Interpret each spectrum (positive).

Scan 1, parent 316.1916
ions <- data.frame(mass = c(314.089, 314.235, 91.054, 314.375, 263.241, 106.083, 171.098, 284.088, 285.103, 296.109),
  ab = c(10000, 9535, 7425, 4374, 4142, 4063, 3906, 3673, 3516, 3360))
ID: No formula scored well. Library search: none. RT = 23.8 min

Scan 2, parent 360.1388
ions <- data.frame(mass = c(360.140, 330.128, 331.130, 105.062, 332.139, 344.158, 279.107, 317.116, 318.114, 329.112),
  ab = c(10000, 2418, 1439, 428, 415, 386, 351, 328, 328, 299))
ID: Mass differences fit CH2O to 330.128. Tentative formulas, best first: C18H22N3O3S+ (71% of fragment height). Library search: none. RT = 21.6 min

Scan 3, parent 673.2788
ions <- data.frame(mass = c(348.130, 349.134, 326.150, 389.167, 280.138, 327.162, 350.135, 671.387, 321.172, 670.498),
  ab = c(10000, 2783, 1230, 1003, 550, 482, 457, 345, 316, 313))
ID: No formula scored well. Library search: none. RT = 20.0 min

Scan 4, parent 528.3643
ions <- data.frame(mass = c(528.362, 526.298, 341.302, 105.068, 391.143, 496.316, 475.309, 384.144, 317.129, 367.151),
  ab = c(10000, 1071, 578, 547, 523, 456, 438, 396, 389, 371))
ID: The ion is C30H51NNaO5+. This ion alone may not settle the call. RT = 21.3 min

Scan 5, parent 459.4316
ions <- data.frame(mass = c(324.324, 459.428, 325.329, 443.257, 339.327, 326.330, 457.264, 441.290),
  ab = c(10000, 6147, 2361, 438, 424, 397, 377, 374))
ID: Ion formula probably C30H55N2O+. (p = 0.64). RT = 23.5 min.
Structure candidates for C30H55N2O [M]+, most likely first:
- benzyl-dimethyl-[3-(octadecanoylamino)propyl]azanium, CCCCCCCCCCCCCCCCCC(=O)NCCC[N+](C)(C)Cc1ccccc1, p=20%
- CC(C)CCCCCCCCCCCCCCC(=O)NCCC[N+](C)(C)Cc1ccccc1, p=6%
- not listed, p=74%
Fragment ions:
- 324.324: C21H42NO+
- 459.428: C30H55N2O+ (precursor)

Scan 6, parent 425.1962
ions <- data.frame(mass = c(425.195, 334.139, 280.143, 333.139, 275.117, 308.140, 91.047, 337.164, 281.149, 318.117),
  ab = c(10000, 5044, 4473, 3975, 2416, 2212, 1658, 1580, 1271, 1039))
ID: Tentative formulas, best first: C26H25N4O2+ (86% of fragment height). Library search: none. RT = 19.1 min

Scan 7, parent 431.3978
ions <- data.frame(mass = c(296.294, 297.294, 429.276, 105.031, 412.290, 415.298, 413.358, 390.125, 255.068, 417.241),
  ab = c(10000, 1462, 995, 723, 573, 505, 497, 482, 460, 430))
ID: Tentative formulas, best first: C28H51N2O+ (28% of fragment height). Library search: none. RT = 21.4 min

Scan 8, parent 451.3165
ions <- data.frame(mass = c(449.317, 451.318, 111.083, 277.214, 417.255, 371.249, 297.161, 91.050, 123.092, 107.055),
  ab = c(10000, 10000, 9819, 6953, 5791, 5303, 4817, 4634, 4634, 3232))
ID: Small ions: 123.092 C7H11N2+. No formula scored well. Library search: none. RT = 23.2 min

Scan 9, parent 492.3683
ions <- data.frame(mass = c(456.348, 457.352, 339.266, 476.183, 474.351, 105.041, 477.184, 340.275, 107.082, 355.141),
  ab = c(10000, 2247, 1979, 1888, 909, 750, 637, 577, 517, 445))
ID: Likely formula C29H49NO5 ([M+H]+, ion C29H50NO5+). (p = 0.84). RT = 20.1 min.
Fragment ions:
- 456.348: C29H46NO3+ loss of 2 H2O
- 474.351: C29H48NO4+ loss of H2O

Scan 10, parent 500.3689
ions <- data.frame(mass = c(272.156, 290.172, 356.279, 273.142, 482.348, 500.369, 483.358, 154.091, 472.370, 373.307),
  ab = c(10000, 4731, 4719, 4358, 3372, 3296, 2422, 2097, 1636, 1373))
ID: Mass differences fit CO to 472.370. Tentative formulas, best first: C26H50N3O6+ (68% of fragment height). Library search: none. RT = 21.6 min

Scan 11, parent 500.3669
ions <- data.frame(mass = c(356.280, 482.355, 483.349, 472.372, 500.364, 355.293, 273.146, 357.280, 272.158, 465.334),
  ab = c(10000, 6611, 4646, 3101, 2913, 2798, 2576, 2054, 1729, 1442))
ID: Mass differences fit H2O to 482.355, CO to 472.372. No formula scored well. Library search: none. RT = 22.4 min

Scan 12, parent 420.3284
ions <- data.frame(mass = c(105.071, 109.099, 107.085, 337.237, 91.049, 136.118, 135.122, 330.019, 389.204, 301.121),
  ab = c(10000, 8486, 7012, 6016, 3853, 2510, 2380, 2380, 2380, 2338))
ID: Tentative formulas, best first: C29H42NO+ (40% of fragment height). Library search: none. RT = 20.1 min

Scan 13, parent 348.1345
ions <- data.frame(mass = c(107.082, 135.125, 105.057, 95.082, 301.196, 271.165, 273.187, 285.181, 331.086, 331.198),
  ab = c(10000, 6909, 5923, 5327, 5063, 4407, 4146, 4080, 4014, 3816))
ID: Ion formula probably C18H19N3NaO3+. This ion alone may not settle the call. Much of the strong signal is not assigned to this ion. RT = 20.0 min

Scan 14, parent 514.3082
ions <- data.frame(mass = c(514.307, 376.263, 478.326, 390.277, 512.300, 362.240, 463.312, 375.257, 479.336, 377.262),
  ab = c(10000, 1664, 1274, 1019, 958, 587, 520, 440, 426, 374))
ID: Mass differences fit HCl to 478.326. No formula scored well. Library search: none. RT = 23.4 min

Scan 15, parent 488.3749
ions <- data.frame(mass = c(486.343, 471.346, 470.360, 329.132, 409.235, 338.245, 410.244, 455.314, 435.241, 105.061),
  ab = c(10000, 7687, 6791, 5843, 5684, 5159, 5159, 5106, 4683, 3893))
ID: Ion formula probably C30H50NO4+. Much of the strong signal is not assigned to this ion. RT = 21.3 min

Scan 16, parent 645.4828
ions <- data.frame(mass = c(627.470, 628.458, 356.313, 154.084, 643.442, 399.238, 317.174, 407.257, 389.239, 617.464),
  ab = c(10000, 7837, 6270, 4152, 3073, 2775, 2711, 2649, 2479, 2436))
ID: Mass differences fit H2O to 627.470. Tentative formulas, best first: C38H65N2O6+ (79% of fragment height). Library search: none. RT = 20.4 min

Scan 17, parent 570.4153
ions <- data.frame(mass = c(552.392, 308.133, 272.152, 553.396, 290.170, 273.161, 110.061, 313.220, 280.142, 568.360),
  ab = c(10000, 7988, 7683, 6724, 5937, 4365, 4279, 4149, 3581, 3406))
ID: Small ions: 110.061 C6H8NO+. No formula scored well. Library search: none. RT = 21.3 min

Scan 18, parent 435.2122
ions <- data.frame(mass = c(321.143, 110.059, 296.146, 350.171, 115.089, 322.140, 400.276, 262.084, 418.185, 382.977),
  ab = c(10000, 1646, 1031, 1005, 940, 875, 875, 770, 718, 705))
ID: Tentative formulas, best first: C22H31N2O7+ (70% of fragment height). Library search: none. RT = 22.6 min

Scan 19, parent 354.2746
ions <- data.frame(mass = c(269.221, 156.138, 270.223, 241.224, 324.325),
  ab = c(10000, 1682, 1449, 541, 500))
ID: Tentative formulas, best first: C19H36N3O3+ (83% of fragment height). Top candidate: [M+H]+ of C19H35N3O3. Assuming C19H36N3O3+: main product ions: 269.221 C15H29N2O2+, 241.224 C14H29N2O+, 156.138 C9H18NO+. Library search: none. RT = 22.3 min

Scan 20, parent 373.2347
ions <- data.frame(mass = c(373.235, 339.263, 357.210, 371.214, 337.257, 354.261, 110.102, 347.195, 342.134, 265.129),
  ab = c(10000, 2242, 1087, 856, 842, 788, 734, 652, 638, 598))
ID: Ion formula probably C21H34NaO4+. This ion alone may not settle the call. RT = 22.0 min

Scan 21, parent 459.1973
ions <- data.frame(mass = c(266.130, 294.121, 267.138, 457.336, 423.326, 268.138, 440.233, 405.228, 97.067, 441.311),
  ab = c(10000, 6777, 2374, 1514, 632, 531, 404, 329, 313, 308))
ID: No formula scored well. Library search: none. RT = 20.2 min

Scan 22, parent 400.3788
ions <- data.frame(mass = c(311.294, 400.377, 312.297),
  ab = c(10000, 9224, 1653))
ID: Tentative formulas, best first: C24H50NO3+ (38% of fragment height). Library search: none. RT = 23.3 min

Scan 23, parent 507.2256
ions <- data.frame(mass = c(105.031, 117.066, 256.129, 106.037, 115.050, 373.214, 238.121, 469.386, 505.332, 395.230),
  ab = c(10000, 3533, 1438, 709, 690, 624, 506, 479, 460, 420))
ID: Ion formula probably C32H31N2O4+. Much of the strong signal is not assigned to this ion. RT = 21.9 min

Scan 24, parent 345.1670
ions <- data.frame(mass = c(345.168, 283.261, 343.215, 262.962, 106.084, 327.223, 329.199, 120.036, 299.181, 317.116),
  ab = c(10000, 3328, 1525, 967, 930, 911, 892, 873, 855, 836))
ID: Small ions: 106.084 C4H12NO2+. No formula scored well. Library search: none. RT = 20.7 min

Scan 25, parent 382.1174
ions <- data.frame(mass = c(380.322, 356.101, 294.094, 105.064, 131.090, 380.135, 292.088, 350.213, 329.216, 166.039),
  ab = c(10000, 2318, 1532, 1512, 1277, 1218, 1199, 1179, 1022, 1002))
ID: Ion formula probably C21H17N3NaO3+. This ion alone may not settle the call. RT = 19.6 min

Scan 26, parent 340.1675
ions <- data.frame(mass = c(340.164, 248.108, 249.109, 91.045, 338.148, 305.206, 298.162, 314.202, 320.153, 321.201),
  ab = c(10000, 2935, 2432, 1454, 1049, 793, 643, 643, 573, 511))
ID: Tentative formulas, best first: C16H26N3O3S+ (70% of fragment height). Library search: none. RT = 22.2 min

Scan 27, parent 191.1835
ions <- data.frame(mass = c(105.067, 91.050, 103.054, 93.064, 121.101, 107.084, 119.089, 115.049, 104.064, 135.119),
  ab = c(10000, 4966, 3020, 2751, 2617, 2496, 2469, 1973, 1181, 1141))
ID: Mass differences fit C4H8 to 135.119. No formula scored well. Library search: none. RT = 20.1 min

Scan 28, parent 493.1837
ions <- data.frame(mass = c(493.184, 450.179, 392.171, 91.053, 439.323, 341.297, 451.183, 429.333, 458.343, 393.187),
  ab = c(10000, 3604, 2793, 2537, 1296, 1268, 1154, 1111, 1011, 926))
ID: Mass differences fit HNCO to 450.179. No formula scored well. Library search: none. RT = 20.9 min

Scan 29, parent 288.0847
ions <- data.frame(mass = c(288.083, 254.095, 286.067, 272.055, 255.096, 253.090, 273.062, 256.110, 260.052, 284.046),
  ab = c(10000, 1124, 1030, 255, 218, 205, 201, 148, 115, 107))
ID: Likely formula C19H13NS ([M+H]+, ion C19H14NS+). RT = 21.0 min

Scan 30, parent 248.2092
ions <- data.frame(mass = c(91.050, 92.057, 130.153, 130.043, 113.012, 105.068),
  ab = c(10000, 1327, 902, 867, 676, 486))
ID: No formula scored well. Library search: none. RT = 22.6 min

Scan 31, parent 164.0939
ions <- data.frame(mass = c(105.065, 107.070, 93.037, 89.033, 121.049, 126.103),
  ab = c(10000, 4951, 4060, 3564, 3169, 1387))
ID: Ion formula probably C7H10N5+. Much of the strong signal is not assigned to this ion. RT = 19.2 min

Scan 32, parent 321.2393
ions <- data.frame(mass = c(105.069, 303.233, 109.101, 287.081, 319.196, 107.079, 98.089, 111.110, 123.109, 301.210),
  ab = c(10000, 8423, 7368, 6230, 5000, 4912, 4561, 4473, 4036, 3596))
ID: Ion formula probably C20H33O3+. This spectrum alone may not be enough to confirm it. Much of the strong signal is not assigned to this ion. RT = 22.8 min

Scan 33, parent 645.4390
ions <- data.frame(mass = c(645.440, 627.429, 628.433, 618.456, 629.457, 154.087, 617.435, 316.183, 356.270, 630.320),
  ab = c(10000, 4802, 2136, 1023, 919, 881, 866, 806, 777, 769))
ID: Mass differences fit H2O to 627.429. Tentative formulas, best first: C39H57N4O4+ (76% of fragment height). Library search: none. RT = 20.7 min

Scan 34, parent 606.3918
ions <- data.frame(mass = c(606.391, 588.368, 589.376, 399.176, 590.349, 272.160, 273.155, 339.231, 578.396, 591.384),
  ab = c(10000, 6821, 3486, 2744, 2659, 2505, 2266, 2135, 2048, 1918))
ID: Mass differences fit CO to 578.396. No formula scored well. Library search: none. RT = 21.5 min

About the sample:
Sample origin: Bacteria (unidentified marine isolate)
Mass spectrometer: micrOTOF-Q II
Run details: method: C18 reverse phase, ESI positive, micrOTOF-Q II; extract: ethyl acetate; medium: A1 liquid medium; material: bacterial culture extract; insecticidal activity class: C
Project: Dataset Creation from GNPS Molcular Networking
Keywords: Marine, Bacteria
